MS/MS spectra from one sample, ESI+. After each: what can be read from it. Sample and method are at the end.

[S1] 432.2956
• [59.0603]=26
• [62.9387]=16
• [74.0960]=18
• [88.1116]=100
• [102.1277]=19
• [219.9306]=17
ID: Ion formula probably C22H42NO7+. The spectrum may be mixed. RT = 1012 s CE 30.
Ranked candidates for C22H38O7 [M+NH4]+: Ascorbyl palmitate, CCCCCCCCCCCCCCCC(=O)OCC(O)C1OC(=O)C(O)=C1O (0.14); none of these (0.86)

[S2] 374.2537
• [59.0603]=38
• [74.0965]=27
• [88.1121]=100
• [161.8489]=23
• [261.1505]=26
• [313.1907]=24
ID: Ion formula probably C19H36NO6+. A better scan would help confirm this. The spectrum may be mixed. RT = 1012 s CE 30.

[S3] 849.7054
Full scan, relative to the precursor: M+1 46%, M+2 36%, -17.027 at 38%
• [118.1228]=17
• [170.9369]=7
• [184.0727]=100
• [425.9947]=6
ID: Likely the lipid PC 39:0 (C47H94NO8P, [M+NH4]+). RT = 1012 s CE 30.

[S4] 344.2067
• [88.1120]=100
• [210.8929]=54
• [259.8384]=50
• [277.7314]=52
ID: Ion formula probably C17H30NO6+. This ion alone may not settle the call. Some main peaks are unassigned, so the spectrum may be mixed. The spectrum may be mixed. RT = 1012 s CE 30.

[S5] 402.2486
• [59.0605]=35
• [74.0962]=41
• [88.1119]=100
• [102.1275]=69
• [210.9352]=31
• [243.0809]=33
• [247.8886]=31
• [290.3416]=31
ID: Ion formula probably C20H36NO7+. This ion alone may not settle the call. The spectrum may be mixed. RT = 1012 s CE 30.

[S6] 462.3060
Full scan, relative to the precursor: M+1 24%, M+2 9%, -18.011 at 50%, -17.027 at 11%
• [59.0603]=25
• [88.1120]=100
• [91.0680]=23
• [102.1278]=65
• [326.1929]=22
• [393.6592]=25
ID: Small ions: 102.1278 C6H16N+, 88.1120 C5H14N+, 59.0603 C2H7N2+. RT = 1012 s CE 30.

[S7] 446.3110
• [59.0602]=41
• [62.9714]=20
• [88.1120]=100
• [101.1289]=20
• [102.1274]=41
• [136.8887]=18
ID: Small ions: 102.1274 C6H16N+, 88.1120 C5H14N+, 59.0602 C2H7N2+. The spectrum may be mixed. RT = 1012 s CE 30.

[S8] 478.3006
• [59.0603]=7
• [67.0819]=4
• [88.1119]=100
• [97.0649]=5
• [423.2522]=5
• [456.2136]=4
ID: Small ions: 97.0649 C6H9O+, 88.1119 C5H14N+, 59.0603 C2H7N2+. The spectrum may be mixed. RT = 1012 s CE 30.

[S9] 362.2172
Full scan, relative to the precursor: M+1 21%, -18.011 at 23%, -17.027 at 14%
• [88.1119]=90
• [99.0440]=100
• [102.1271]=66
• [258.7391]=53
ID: Ion formula probably C17H32NO7+. A better scan would help confirm this. RT = 1013 s CE 30.
Ranked candidates for C17H28O7 [M+NH4]+: [6-oxo-6-(2-prop-2-enoyloxyethoxy)hexyl] 6-hydroxyhexanoate, C=CC(=O)OCCOC(=O)CCCCCOC(=O)CCCCCO (0.19); none of these (0.81)

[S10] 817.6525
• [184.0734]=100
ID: Lipid PC 38:1 (C46H90NO8P, [M+H]+); chains and positions are not fixed. What was isolated is the M+1 isotope of that ion. The spectrum may be mixed. RT = 1013 s CE 30.

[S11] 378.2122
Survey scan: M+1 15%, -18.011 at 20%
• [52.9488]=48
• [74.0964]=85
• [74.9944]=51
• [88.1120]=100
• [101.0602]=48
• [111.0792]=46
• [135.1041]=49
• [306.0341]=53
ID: The ion is C17H32NO8+. A better scan would help confirm this. RT = 1013 s CE 30.

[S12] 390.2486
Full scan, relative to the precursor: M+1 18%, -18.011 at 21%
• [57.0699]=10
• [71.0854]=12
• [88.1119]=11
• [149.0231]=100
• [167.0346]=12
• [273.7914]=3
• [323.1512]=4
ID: Small ions: 88.1119 C5H14N+, 71.0854 C5H11+, 57.0699 C4H9+. RT = 1013 s CE 30.

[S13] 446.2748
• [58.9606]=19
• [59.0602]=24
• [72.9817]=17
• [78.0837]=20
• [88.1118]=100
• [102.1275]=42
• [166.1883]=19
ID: Small ions: 102.1275 C6H16N+, 88.1118 C5H14N+, 59.0602 C2H7N2+. The spectrum may be mixed. RT = 1013 s CE 30.

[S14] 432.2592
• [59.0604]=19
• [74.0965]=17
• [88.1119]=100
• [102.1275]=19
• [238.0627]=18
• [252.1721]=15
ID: Small ions: 102.1275 C6H16N+, 88.1119 C5H14N+, 74.0965 C4H12N+, 59.0604 C2H7N2+. The spectrum may be mixed. RT = 1013 s CE 30.

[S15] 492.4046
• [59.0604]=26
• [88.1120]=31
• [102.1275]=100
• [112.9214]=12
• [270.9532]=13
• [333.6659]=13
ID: Ion formula probably C30H54NO4+. The spectrum may be mixed. RT = 1013 s CE 30.

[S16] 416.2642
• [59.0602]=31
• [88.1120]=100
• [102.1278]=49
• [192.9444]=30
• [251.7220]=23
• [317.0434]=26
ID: Small ions: 102.1278 C6H16N+, 88.1120 C5H14N+, 59.0602 C2H7N2+. The spectrum may be mixed. RT = 1013 s CE 30.

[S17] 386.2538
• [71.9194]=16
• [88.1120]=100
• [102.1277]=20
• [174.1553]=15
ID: Ion formula probably C20H36NO6+. This ion alone may not settle the call. The spectrum may be mixed. RT = 1014 s CE 30.

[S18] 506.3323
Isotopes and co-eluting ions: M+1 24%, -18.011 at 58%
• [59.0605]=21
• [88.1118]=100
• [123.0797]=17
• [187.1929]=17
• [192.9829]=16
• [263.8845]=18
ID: Small ions: 88.1118 C5H14N+, 59.0605 C2H7N2+. RT = 1014 s CE 30.

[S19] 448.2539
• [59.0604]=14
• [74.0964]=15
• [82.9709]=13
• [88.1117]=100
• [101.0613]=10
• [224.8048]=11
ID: Small ions: 88.1117 C5H14N+, 74.0964 C4H12N+, 59.0604 C2H7N2+. The spectrum may be mixed. RT = 1014 s CE 30.

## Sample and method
Species: Caenorhabditis elegans
Acquired on: Thermo Orbitrap ID-X Tribrid
Study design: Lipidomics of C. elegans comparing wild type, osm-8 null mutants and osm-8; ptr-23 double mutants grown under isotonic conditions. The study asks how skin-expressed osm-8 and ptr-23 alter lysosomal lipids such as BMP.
Method: positive mode lipidomics, C18
Genotype: osm-8(dr170) mutant
Medium: NGM plates with OP50, 51 mM NaCl
Material: whole worms (day 1 adults)
Time: day 1 adult
Dataset: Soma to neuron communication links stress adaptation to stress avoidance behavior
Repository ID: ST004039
